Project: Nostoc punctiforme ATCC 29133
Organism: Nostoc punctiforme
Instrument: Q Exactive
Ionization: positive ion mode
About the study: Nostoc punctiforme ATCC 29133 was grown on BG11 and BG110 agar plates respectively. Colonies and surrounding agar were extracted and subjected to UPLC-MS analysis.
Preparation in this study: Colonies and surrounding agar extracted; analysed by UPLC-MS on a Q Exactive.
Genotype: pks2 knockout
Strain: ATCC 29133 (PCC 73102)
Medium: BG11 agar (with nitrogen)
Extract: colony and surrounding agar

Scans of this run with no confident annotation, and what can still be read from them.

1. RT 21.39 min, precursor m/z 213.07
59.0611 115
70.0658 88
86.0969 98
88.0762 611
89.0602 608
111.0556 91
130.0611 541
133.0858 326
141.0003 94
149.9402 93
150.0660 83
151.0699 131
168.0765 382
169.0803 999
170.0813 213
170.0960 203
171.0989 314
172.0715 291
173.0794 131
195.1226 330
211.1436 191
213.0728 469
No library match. No confident formula. By mass alone: 111.0556 C5H7N2O+, 88.0762 C4H10NO+, 86.0969 C5H12N+, 70.0658 C4H8N+.

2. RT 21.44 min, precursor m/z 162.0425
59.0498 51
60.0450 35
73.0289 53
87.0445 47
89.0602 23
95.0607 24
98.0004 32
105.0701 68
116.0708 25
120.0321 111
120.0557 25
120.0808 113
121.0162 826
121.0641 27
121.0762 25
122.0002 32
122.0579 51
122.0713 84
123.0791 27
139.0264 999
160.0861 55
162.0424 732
Likely calcium adduct ion: CaC2H10N4O2+.

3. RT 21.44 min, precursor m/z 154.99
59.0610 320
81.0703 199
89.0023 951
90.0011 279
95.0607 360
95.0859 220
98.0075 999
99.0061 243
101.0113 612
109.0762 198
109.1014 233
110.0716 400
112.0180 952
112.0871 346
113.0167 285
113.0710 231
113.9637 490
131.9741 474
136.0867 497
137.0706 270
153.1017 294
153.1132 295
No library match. No confident formula.

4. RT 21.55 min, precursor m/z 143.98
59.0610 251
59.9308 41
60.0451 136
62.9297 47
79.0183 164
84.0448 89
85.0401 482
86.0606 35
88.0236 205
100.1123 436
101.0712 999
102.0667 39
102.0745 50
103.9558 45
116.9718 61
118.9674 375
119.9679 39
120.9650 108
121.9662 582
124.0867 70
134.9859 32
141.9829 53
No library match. No confident formula.

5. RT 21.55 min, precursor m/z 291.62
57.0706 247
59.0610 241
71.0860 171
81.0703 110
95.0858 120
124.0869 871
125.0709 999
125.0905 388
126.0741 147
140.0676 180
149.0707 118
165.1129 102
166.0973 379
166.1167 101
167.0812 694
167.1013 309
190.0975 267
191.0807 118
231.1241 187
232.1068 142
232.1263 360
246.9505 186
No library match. No confident formula. By mass alone: 81.0703 C6H9+, 71.0860 C5H11+, 59.0610 C2H7N2+.

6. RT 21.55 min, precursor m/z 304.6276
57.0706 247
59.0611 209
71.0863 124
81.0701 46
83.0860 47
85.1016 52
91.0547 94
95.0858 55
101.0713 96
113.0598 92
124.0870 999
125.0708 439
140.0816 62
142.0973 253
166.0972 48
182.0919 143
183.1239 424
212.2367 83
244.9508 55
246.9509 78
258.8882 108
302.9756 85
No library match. No confident formula. By mass alone: 101.0713 C4H9N2O+, 95.0858 C7H11+, 91.0547 C7H7+, 85.1016 C6H13+.

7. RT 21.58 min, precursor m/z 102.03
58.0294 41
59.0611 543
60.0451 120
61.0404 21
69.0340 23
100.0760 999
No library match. No confident formula.

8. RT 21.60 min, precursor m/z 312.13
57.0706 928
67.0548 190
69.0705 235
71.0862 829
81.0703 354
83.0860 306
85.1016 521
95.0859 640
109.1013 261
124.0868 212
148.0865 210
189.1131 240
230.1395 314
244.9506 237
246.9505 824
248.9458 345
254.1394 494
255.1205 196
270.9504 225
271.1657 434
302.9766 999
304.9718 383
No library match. No confident formula. By mass alone: 124.0868 C6H10N3+, 109.1013 C8H13+, 95.0859 C7H11+, 85.1016 C6H13+, 83.0860 C6H11+, 81.0703 C6H9+, 71.0862 C5H11+, 69.0705 C5H9+, 67.0548 C5H7+.

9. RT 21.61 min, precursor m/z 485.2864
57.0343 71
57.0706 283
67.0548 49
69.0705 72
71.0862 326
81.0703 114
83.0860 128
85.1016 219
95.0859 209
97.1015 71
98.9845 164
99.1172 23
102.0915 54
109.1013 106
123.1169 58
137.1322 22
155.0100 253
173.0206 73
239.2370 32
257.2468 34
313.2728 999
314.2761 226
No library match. No confident formula. By mass alone: 123.1169 C9H15+, 109.1013 C8H13+, 102.0915 C5H12NO+, 97.1015 C7H13+, 95.0859 C7H11+, 85.1016 C6H13+, 83.0860 C6H11+, 81.0703 C6H9+, 71.0862 C5H11+, 69.0705 C5H9+.

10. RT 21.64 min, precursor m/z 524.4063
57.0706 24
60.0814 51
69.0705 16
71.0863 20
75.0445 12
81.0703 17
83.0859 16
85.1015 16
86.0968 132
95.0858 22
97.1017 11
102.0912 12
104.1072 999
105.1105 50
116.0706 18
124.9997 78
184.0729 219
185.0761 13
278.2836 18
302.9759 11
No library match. No confident formula. By mass alone: 104.1072 C5H14NO+, 86.0968 C5H12N+, 60.0814 C3H10N+. Commonly read as 104.1072 (choline), though other structures fit.

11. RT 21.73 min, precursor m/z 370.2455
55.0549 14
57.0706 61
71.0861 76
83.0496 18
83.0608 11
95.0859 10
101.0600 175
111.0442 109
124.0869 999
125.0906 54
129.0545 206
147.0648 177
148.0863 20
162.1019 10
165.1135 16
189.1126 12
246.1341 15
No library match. No confident formula. By mass alone: 129.0545 C6H9O3+, 124.0869 C6H10N3+, 111.0442 C6H7O2+, 101.0600 C5H9O2+, 71.0861 C5H11+.

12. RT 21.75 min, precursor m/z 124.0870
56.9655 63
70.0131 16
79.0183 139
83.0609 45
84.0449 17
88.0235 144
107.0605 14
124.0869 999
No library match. No confident formula. By mass alone: 107.0605 C6H7N2+, 83.0609 C4H7N2+.

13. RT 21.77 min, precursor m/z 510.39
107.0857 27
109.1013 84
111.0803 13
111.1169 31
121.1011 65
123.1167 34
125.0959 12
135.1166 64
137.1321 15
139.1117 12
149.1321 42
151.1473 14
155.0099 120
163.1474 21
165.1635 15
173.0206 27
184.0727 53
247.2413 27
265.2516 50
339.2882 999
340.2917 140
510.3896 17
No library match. No confident formula. By mass alone: 121.1011 C9H13+, 109.1013 C8H13+.

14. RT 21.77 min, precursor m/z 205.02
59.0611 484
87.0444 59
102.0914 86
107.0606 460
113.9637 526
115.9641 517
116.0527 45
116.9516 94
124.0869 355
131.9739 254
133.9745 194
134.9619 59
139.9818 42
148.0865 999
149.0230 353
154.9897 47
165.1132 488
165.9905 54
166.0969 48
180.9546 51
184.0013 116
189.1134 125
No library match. No confident formula.

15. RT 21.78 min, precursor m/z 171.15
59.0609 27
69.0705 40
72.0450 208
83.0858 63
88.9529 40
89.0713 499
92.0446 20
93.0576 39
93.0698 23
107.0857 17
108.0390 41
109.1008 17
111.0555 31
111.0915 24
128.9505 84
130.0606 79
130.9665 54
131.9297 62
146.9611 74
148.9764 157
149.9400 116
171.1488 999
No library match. No confident formula. By mass alone: 89.0713 C3H9N2O+, 83.0858 C6H11+, 72.0450 C3H6NO+, 69.0705 C5H9+, 59.0609 C2H7N2+.

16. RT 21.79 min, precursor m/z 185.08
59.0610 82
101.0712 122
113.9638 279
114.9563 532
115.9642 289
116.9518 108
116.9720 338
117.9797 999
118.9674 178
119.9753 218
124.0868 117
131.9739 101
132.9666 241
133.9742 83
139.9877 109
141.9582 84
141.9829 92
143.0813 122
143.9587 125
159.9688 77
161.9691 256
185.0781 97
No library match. No confident formula. By mass alone: 124.0868 C6H10N3+, 59.0610 C2H7N2+.

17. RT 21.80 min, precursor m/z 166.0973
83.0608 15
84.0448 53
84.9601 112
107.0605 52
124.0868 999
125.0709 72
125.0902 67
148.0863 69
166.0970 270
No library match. No confident formula. By mass alone: 125.0709 C6H9N2O+, 124.0868 C6H10N3+, 107.0605 C6H7N2+, 84.0448 C4H6NO+.

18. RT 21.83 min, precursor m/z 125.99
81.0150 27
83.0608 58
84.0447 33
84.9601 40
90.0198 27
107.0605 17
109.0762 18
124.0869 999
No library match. No confident formula.

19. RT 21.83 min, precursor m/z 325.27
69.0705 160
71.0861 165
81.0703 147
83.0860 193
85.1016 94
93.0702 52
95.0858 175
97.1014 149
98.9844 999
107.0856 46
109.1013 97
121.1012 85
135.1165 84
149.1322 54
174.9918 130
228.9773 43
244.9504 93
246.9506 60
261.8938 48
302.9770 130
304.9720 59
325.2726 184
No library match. No confident formula. By mass alone: 121.1012 C9H13+, 109.1013 C8H13+, 97.1014 C7H13+, 95.0858 C7H11+, 93.0702 C7H9+, 85.1016 C6H13+, 83.0860 C6H11+, 81.0703 C6H9+, 71.0861 C5H11+, 69.0705 C5H9+.

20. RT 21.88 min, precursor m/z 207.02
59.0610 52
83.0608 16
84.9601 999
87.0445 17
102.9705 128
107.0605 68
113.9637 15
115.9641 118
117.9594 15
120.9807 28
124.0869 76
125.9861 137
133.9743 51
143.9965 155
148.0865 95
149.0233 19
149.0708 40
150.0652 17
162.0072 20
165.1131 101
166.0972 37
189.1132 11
Likely calcium adduct ion: CaC8H9NO3+.

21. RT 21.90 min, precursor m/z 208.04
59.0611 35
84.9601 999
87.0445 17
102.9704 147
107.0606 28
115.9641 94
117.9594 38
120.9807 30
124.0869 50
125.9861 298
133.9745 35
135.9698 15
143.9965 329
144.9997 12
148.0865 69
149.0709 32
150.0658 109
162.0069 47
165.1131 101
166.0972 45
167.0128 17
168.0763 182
Likely calcium adduct ion: CaC7H10N3O2+.

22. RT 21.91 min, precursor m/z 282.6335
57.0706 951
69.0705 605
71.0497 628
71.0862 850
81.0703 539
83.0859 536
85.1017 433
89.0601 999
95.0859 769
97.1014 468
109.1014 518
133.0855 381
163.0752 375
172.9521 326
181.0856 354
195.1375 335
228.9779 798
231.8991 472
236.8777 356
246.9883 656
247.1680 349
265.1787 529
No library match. No confident formula. By mass alone: 81.0703 C6H9+, 71.0862 C5H11+, 71.0497 C4H7O+, 69.0705 C5H9+.
